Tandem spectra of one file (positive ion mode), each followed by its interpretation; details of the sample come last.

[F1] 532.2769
86.0970 22% C5H12N+; 116.0709 100% C5H10NO2+; 127.0868 11% C6H11N2O+; 155.0815 9% C7H11N2O2+; 171.1128 7% C8H15N2O2+; 173.0921 75% C7H13N2O3+; 183.1492 32% C10H19N2O+; 211.1441 20% C11H19N2O2+; 241.1548 7% C12H21N2O3+; 286.1760 81% C13H24N3O4+
Annotation: Tentative composition C26H38N5O7+. Estimated probability 0.83. tR 1.5 min.

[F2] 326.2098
84.0814 9% C5H10N+; 86.0970 20% C5H12N+; 116.0709 18% C5H10NO2+; 183.1493 26% C10H19N2O+ (loss of C6H9NO3); 197.1285 11% C10H17N2O2+ (loss of C6H11NO2); 211.1441 35% C11H19N2O2+ (loss of C5H9NO2); 213.1234 100% C10H17N2O3+ (loss of C6H11NO); 229.1547 16% C11H21N2O3+ (loss of C5H7NO); 308.2081 59%; 326.2130 38%
Annotation: [M+H]+ of C16H27N3O4; a weak lead is Ile-Pro-Pro, CCC(C)C(N)C(=O)N1CCCC1C(=O)N1CCCC1C(=O)O or something close to it. Class: Polypeptides. Estimated probability 0.50. tR 1.5 min.
Possible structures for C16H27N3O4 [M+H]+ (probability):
- Ile-Pro-Pro, CCC(C)C(N)C(=O)N1CCCC1C(=O)N1CCCC1C(=O)O (23%)
- Leu-Pro-Pro, CC(C)CC(N)C(=O)N1CCCC1C(=O)N1CCCC1C(=O)O (22%)
- not listed (55%)

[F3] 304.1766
86.0970 3%; 98.0604 8% C5H8NO+; 120.0810 5% C8H10N+ (loss of C7H12N4O2); 200.1070 5% C13H14NO+ (loss of C2H8N4O); 217.1336 28% C13H17N2O+ (loss of C2H5N3O); 244.1444 7% C14H18N3O+ (loss of CH4N2O); 245.1284 92% C14H17N2O2+ (loss of CH5N3); 263.1389 7%; 287.1501 17% C15H19N4O2+ (loss of NH3); 304.1766 100% precursor
Annotation: [M+H]+ of C15H21N5O2; a weak lead is N=C(N)NCCCC1NC(=O)C(Cc2ccccc2)NC1=O or something close to it. Class: Carboxylic acids and derivatives. Estimated probability 0.58. tR 1.5 min.
Possible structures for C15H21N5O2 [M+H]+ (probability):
- N=C(N)NCCCC1NC(=O)C(Cc2ccccc2)NC1=O (58%)
- not listed (42%)

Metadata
Sample origin: Alteromonas
Mass spectrometer: Q Exactive
Sample metadata: medium: iron-supplemented medium; extract: PPL SPE, not acidified; genotype: wild type
Study: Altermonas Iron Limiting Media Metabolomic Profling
